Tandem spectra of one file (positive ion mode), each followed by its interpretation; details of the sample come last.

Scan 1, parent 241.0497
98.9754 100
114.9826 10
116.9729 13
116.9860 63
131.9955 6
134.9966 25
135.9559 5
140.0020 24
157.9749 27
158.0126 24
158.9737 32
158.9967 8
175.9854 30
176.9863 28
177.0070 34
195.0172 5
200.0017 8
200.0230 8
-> Probably not a sample metabolite as such: calcium adduct ion, CaC8H13N2O4+. Estimated probability 0.62. It comes off at 14.1 min.

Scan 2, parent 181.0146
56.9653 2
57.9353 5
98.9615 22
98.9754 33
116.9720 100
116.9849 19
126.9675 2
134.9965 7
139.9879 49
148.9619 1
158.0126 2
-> Reads as inorganic or metal-containing ion. Estimated probability 0.80. It comes off at 14.1 min.

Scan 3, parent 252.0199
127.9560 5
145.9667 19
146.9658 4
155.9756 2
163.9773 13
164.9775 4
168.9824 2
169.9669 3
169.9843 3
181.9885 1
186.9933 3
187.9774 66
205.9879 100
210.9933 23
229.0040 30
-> Reads as inorganic or metal-containing ion. Estimated probability 0.80. It comes off at 14.1 min.

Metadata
Instrument: Q Exactive
Sample metadata: run type: pooled QC; method: reverse phase C18, positive mode, Q Exactive
Study: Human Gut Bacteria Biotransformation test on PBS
